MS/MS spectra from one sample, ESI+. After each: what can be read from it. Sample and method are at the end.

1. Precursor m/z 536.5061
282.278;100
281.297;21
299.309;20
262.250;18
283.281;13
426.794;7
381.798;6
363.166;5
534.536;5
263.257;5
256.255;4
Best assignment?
Candidate ion formulas, none certain: C34H66NO3+ (score 0.29, explains 35%). Observed at 11.0 min.

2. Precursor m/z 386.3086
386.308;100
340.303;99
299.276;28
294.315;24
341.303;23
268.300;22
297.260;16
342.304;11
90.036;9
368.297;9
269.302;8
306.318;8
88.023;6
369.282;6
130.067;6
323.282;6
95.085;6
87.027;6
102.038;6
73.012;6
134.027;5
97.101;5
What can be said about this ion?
Mass differences fit CH2O2 to 340.303. Ion formula probably C22H44NO2S+. Observed at 8.3 min.

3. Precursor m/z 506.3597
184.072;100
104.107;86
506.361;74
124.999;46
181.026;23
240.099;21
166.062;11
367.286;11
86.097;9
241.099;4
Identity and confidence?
Tentatively the lipid LPC O-18:2 (C26H52NO6P, [M+H]+). Observed at 7.4 min.

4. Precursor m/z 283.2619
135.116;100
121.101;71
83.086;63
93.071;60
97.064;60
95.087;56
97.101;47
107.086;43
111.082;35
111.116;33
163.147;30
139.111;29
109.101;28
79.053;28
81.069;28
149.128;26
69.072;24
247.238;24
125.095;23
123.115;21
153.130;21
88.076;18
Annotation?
Likely formula C18H34O2 ([M+H]+, ion C18H35O2+). Observed at 9.0 min.

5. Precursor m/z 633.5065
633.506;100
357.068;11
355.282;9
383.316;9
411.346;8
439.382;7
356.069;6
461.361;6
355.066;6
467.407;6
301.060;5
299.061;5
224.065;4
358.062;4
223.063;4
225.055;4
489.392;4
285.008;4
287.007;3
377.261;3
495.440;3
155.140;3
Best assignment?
Ion formula probably C37H70NaO6+. This spectrum alone may not be enough to confirm it. Observed at 9.5 min.

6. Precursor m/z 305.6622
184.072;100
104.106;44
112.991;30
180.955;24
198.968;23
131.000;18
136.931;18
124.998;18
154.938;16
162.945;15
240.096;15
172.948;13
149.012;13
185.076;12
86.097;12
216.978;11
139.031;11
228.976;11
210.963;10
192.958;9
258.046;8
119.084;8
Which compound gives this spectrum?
Fragments with one fitting formula: 104.106 C5H14NO+. Commonly read as 104.106 (choline), though other structures fit. Observed at 7.3 min.

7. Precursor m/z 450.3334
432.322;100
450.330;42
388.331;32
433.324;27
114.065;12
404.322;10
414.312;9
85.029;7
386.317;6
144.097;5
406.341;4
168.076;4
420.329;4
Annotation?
Mass differences fit H2O to 432.322. Likely formula C25H43N3O4 ([M+H]+, ion C25H44N3O4+). Observed at 7.7 min.

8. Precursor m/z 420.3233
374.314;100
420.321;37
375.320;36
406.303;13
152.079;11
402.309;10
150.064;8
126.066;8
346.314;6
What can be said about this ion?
Likely formula C24H41N3O3 ([M+H]+, ion C24H42N3O3+). Class: Carboxylic acids and derivatives. Observed at 8.1 min.

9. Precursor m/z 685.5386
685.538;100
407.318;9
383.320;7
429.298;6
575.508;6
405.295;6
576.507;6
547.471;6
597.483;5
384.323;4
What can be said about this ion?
Ion formula C41H74NaO6+; adduct and structure open. Class: Glycerolipids. Observed at 10.9 min.

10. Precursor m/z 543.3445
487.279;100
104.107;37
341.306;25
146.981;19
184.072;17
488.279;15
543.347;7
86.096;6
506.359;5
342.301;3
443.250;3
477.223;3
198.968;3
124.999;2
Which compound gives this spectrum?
Mass differences fit C4H8 to 487.279. Fragments with one fitting formula: 104.107 C5H14NO+, 86.096 C5H12N+. Commonly read as 104.107 (choline), though other structures fit. Observed at 7.7 min.

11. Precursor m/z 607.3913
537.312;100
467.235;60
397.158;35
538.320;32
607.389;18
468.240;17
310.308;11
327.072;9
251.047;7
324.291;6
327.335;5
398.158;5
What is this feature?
Likely formula C38H55O4P ([M+H]+, ion C38H56O4P+). Class: Organic phosphoric acids and derivatives. Observed at 11.2 min.
Candidates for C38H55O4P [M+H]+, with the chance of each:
CCC(C)(C)c1ccc(OP(=O)(Oc2ccccc2)Oc2ccc(C(C)(C)CC)cc2C(C)(C)CC)c(C(C)(C)CC)c1 (in silico), p=0.10
CCC(C)(C)c1ccc(OP(=O)(Oc2ccc(C(C)(C)CC)cc2)Oc2ccc(C(C)(C)CC)cc2C(C)(C)CC)cc1 (in silico), p=0.06
not listed, p=0.84

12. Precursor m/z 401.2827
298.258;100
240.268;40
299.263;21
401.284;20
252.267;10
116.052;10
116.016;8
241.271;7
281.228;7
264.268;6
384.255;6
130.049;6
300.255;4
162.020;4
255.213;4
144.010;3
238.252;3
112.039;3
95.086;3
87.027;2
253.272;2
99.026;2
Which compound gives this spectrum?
Likely formula C21H40N2O3S ([M+H]+, ion C21H41N2O3S+). Class: Carboxylic acids and derivatives. Observed at 8.3 min.
Candidates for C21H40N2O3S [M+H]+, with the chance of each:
CCCCCCCCCCCCCCCC1NC(C(=O)NCC(=O)O)CS1 (in silico), p=0.18
not listed, p=0.82

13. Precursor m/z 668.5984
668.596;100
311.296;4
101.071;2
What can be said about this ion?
Ion formula C42H79NNaO3+; adduct and structure open. This ion alone may not settle the call. Observed at 13.1 min.

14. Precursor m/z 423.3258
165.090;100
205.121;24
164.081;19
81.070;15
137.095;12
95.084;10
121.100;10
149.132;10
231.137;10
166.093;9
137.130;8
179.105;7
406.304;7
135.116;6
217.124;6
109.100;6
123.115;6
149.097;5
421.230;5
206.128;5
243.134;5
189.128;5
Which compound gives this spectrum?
Ion formula probably C29H43O2+. Class: Prenol lipids. Observed at 10.1 min.
Candidates, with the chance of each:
Vatiquinone, CC(C)=CCCC(C)=CCCC(C)=CCCC(C)(O)CCC1=C(C)C(=O)C(C)=C(C)C1=O as [M+H-H2O]+, p=0.07
CC(C=CC1C(C)CCCC1(C)C)=CC=CC1(C)CCc2c(C)c(O)c(C)c(C)c2O1 as [M+H]+, p=0.06
CC(C)=CCCC(C)=CCCC(C)=CC=CC1(C)CCc2c(C)c(O)c(C)c(C)c2O1 as [M+H]+ (in silico), p=0.04
not listed, p=0.83

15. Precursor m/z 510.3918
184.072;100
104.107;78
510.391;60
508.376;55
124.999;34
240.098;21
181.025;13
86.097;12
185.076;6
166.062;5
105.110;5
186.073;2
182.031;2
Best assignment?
Likely formula C26H56NO6P ([M+H]+, ion C26H57NO6P+). Class: Glycerophospholipids. Observed at 7.9 min.

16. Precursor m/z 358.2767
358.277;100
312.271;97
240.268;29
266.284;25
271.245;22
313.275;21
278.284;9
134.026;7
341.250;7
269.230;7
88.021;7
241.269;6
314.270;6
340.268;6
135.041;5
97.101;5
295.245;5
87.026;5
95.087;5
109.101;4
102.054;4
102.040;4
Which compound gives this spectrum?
Mass differences fit CH2O2 to 312.271. Likely formula C20H39NO2S ([M+H]+, ion C20H40NO2S+). Class: Carboxylic acids and derivatives. Observed at 7.6 min.
Candidates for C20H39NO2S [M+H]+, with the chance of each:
CCCCCCCCCCCCCCCC1NC(C(=O)O)CCS1 (in silico), p=0.18
not listed, p=0.82

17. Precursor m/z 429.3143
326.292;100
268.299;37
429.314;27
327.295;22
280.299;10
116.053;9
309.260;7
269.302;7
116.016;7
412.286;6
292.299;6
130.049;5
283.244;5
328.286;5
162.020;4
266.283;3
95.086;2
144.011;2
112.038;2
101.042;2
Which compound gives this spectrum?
Likely formula C23H44N2O3S ([M+H]+, ion C23H45N2O3S+). Class: Carboxylic acids and derivatives. Observed at 9.1 min.
Candidates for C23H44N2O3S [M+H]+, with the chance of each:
CCCCCCCCCCCCCCCCCC1NC(C(=O)NCC(=O)O)CS1 (in silico), p=0.10
CCCCCCCCC=CCCCCCCCCNC(CS)C(=O)NCC(=O)O (in silico), p=0.07
not listed, p=0.83

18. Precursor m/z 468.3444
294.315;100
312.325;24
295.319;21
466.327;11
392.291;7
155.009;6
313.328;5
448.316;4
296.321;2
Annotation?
Likely the lipid LPE O-18:0 (C23H50NO6P, [M+H]+). Observed at 7.8 min.

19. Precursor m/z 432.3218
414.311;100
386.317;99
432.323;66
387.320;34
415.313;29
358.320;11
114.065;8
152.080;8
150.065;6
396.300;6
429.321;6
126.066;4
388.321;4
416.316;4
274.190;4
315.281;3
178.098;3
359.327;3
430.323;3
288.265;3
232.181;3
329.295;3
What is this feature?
Mass differences fit H2O to 414.311, CH2O2 to 386.317, C2H2O3 to 358.320. Ion formula probably C25H42N3O3+. Observed at 7.9 min.

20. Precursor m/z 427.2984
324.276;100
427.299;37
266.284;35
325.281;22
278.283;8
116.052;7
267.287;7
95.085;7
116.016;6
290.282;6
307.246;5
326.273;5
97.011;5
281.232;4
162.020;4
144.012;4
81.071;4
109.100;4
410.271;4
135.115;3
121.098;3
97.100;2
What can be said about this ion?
Likely formula C23H42N2O3S ([M+H]+, ion C23H43N2O3S+). Class: Carboxylic acids and derivatives. Observed at 8.6 min.
Candidates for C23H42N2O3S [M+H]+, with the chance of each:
CCCCCCCCC=CCCCCCCCC1NC(C(=O)NCC(=O)O)CS1 (in silico), p=0.11
CCCCCC=CCC=CCCCCCCCCNC(CS)C(=O)NCC(=O)O (in silico), p=0.05
not listed, p=0.84

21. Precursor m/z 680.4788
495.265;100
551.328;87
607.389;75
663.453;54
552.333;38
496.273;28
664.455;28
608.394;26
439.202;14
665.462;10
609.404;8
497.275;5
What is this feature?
Likely Tris(2,4-di-tert-butylphenyl)phosphate, CC(C)(C)c1ccc(OP(=O)(Oc2ccc(C(C)(C)C)cc2C(C)(C)C)Oc2ccc(C(C)(C)C)cc2C(C)(C)C)c(C(C)(C)C)c1 (C42H63O4P, [M+NH4]+). Class: Organic phosphoric acids and derivatives. Observed at 11.8 min.
Candidates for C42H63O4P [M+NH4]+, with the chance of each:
Tris(2,4-di-tert-butylphenyl)phosphate, CC(C)(C)c1ccc(OP(=O)(Oc2ccc(C(C)(C)C)cc2C(C)(C)C)Oc2ccc(C(C)(C)C)cc2C(C)(C)C)c(C(C)(C)C)c1, p=0.80
not listed, p=0.20

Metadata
Source given for the study: food metagenome
Mass spectrometer: maXis
Study design: Untargeted LC-MS/MS metabolomics of a plate of diverse food items from the Global FoodOmics project. Samples are different foods extracted with ethanol, with solvent blanks and standard mixes run between them.
Preparation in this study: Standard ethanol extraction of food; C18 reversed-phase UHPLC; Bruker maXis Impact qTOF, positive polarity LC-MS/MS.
This injection: material: Primo Taglio Roasted Turkey Breast; extract: ethanol; method: C18 UHPLC, positive mode, maXis Impact
Data set: GFOP - Food - plate25 complex mixed
MassIVE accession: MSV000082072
